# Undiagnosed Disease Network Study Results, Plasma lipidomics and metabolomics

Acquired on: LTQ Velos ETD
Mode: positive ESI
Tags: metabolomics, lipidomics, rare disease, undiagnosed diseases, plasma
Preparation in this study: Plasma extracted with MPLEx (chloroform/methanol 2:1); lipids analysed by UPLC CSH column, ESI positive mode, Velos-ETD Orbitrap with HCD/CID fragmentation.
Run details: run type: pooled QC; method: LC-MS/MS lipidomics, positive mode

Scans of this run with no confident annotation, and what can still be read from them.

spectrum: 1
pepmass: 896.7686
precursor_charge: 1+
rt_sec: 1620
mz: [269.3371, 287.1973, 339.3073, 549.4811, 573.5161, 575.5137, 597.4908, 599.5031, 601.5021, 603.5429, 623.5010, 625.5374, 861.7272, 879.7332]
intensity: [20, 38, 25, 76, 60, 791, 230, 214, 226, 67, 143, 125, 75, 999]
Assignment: Composition C57H102NO6+; not identified further.

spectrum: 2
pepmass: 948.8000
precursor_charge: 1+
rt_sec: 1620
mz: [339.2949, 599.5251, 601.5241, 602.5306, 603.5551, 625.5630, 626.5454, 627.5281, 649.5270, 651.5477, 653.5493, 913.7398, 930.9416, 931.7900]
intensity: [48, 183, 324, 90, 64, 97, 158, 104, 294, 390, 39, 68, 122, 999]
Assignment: Composition C61H106NO6+; not identified further.

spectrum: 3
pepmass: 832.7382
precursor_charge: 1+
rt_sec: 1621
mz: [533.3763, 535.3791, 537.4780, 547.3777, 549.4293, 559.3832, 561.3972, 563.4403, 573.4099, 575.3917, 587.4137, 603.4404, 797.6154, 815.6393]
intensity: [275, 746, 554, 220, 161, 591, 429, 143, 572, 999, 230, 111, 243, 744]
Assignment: Tentative composition C52H98NO6+. This scan alone may not settle the call. Some main peaks are unassigned, so the spectrum may be mixed.

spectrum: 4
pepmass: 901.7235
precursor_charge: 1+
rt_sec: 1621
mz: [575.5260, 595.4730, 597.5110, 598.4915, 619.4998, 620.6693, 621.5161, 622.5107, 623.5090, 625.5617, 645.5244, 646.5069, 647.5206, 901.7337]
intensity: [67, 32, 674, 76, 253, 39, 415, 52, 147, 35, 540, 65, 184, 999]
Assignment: Ion C57H98NaO6+, likely [M+Na]+ of C57H98O6; structure open. Class: Glycerolipids. This scan alone may not settle the call.
Assigned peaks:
  575.5260 = C34H71O6+
  595.4730 = C39H63O4+
  597.5110 = C36H69O6+
  598.4915 = C37H67NaO4+•
  647.5206 = C38H72NaO6+
  901.7337 = C57H98NaO6+ precursor

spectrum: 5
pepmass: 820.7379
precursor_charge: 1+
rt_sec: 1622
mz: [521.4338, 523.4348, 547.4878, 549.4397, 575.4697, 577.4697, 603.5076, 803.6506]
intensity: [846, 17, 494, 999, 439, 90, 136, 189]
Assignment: Tentative composition C51H98NO6+. Some main peaks are unassigned, so the spectrum may be mixed.

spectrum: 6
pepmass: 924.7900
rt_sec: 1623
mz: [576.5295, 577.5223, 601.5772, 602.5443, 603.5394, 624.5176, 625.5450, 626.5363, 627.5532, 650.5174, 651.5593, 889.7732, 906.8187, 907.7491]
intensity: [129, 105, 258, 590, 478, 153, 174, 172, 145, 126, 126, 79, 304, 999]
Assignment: Tentative composition C59H104NO6+. Class: Glycerolipids. What was isolated is the M+2 isotope of that ion.

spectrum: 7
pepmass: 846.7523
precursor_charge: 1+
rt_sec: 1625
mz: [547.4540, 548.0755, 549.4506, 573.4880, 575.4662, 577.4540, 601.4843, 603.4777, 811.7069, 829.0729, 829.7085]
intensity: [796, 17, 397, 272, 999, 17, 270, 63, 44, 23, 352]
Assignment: Tentative composition C53H100NO6+.
Assigned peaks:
  549.4506 = C34H61O5+
  573.4880 = C37H65O4+
  575.4662 = C36H63O5+

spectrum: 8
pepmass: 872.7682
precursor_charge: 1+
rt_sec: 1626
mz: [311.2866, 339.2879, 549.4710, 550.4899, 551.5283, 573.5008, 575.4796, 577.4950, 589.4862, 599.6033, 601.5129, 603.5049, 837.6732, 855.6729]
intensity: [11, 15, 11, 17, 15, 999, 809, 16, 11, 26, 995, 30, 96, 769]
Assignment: Composition C55H102NO6+; not identified further. Some main peaks are unassigned, so the spectrum may be mixed.

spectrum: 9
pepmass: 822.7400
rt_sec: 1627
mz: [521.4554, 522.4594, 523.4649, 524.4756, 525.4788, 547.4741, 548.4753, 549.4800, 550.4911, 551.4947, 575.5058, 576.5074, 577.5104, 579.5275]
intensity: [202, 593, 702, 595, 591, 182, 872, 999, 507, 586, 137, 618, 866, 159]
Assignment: Tentative composition C51H98NO6+. What was isolated is the M+2 isotope of that ion.

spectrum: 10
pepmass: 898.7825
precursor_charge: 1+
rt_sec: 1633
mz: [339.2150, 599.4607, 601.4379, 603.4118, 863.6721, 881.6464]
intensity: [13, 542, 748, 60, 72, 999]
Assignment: Tentative composition C57H104NO6+. Some main peaks are unassigned, so the spectrum may be mixed.

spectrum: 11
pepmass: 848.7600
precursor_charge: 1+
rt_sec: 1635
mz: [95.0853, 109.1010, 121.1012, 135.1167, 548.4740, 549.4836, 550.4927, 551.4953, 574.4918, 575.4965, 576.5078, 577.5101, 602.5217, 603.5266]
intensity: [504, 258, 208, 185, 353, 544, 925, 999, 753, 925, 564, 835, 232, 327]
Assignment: Composition C53H100NO6+; not identified further. What was isolated is the M+2 isotope of that ion.

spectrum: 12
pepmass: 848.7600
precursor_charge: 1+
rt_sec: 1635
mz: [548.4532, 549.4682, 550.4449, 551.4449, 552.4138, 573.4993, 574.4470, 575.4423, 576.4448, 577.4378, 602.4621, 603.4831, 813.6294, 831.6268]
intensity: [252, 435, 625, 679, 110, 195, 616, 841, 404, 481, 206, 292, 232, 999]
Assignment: Tentative composition C53H100NO6+. What was isolated is the M+2 isotope of that ion.

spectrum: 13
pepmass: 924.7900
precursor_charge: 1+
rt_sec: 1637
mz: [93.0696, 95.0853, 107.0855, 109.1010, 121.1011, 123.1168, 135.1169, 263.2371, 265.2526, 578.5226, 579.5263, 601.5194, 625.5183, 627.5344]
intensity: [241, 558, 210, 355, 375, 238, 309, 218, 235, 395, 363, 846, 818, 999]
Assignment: Tentative composition C59H104NO6+.

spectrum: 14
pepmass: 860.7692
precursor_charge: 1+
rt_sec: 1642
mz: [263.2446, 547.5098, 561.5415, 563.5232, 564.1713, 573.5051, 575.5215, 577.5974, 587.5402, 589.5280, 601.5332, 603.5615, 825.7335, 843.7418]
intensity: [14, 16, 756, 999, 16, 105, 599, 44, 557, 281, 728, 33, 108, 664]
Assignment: Composition C54H102NO6+; not identified further.

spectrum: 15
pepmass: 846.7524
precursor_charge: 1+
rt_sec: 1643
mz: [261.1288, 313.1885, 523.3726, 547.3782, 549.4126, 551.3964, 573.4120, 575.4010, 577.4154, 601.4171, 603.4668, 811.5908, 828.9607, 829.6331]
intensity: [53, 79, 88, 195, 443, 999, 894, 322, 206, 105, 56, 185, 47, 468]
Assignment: Composition C53H100NO6+; not identified further. This scan alone may not settle the call. Some main peaks are unassigned, so the spectrum may be mixed.

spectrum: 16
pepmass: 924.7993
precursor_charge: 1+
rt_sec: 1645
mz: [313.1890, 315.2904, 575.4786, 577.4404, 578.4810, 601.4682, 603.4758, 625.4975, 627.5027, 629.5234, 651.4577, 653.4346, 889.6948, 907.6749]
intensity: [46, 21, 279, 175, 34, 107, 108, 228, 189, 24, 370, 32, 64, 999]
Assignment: Tentative composition C59H106NO6+. Some main peaks are unassigned, so the spectrum may be mixed.

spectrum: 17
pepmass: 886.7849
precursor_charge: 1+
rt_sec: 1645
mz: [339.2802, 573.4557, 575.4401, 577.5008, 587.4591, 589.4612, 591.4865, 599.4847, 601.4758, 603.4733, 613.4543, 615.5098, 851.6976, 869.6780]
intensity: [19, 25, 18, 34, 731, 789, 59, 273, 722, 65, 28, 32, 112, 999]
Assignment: Composition C56H104NO6+; not identified further. This scan alone may not settle the call. Some main peaks are unassigned, so the spectrum may be mixed.

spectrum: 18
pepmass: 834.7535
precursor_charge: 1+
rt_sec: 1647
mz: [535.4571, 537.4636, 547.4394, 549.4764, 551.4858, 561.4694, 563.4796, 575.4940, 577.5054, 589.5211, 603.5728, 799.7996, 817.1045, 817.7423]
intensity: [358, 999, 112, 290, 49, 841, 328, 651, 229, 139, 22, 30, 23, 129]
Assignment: Composition C52H100NO6+; not identified further. This scan alone may not settle the call. Some main peaks are unassigned, so the spectrum may be mixed.

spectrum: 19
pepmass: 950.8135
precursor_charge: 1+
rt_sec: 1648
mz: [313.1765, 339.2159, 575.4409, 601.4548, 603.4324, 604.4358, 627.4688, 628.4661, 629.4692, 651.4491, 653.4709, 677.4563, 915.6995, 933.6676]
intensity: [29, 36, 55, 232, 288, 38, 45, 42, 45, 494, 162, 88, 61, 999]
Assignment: Tentative composition C61H108NO6+. This scan alone may not settle the call. Some main peaks are unassigned, so the spectrum may be mixed.

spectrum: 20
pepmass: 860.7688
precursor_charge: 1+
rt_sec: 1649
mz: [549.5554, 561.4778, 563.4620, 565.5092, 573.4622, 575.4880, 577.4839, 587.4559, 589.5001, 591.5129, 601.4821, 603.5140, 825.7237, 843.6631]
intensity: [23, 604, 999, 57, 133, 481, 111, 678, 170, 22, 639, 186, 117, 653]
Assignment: Composition C54H102NO6+; not identified further. This scan alone may not settle the call. Some main peaks are unassigned, so the spectrum may be mixed.

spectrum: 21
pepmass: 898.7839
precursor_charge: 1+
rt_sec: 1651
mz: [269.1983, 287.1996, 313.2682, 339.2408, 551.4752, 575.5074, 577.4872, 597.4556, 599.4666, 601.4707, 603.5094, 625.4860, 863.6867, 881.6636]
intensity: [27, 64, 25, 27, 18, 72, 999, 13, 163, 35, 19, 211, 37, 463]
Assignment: Tentative composition C57H104NO6+.

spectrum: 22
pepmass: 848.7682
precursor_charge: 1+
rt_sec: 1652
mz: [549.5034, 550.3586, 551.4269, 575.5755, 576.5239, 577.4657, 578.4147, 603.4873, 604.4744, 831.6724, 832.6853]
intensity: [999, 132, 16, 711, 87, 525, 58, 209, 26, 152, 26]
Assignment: Tentative composition C53H102NO6+.

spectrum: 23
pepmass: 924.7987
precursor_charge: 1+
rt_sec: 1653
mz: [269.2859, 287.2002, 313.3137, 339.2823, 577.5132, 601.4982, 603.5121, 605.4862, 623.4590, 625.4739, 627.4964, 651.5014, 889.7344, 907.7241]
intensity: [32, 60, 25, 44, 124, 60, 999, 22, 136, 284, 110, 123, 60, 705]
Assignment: Tentative composition C59H106NO6+. This scan alone may not settle the call. Some main peaks are unassigned, so the spectrum may be mixed.

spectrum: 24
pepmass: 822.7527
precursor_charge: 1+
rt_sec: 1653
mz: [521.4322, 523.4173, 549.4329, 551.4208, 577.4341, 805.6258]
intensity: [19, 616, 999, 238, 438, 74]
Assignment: Tentative composition C51H100NO6+. Some main peaks are unassigned, so the spectrum may be mixed.

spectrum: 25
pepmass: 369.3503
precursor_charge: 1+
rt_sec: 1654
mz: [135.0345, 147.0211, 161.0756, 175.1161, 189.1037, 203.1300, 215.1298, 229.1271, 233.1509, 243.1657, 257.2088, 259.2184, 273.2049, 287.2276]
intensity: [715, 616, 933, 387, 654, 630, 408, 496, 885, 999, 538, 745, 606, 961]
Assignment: Composition C27H45+; not identified further. This scan alone may not settle the call. Some main peaks are unassigned, so the spectrum may be mixed.

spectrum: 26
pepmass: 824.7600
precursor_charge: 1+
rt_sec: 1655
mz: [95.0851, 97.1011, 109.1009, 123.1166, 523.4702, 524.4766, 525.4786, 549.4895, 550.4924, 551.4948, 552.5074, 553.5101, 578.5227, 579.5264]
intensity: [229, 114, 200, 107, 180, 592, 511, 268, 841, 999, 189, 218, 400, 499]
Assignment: Composition C51H100NO6+; not identified further. What was isolated is the M+2 isotope of that ion.

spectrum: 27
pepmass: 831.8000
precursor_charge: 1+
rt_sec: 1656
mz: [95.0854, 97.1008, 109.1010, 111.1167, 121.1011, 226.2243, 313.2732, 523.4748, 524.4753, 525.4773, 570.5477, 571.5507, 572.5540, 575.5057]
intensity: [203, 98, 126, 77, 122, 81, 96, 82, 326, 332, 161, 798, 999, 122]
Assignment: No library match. No confident formula. By mass alone: 121.1011 C9H13+, 111.1167 C8H15+, 109.1010 C8H13+, 97.1008 C7H13+, 95.0854 C7H11+.

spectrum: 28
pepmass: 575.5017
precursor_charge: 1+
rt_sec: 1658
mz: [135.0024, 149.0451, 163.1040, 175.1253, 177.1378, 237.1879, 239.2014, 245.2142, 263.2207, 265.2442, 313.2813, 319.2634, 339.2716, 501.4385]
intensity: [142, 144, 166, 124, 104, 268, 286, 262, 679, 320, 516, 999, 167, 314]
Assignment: Tentative composition C37H67O4+. Some main peaks are unassigned, so the spectrum may be mixed.

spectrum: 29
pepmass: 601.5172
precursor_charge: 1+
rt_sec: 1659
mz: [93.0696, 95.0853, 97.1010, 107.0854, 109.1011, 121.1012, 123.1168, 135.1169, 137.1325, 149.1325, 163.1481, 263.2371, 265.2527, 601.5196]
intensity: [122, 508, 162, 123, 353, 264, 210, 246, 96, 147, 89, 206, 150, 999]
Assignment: Ion C39H69O4+, likely [M+H-H2O]+ of C39H70O5; structure open.
Assigned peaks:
  93.0696 = C7H9+
  95.0853 = C7H11+
  97.1010 = C7H13+
  107.0854 = C8H11+
  109.1011 = C8H13+
  121.1012 = C9H13+
  123.1168 = C9H15+
  135.1169 = C10H15+
  137.1325 = C10H17+
  149.1325 = C11H17+
  163.1481 = C12H19+
  263.2371 = C18H31O+
  265.2527 = C18H33O+
  601.5196 = C39H69O4+ precursor
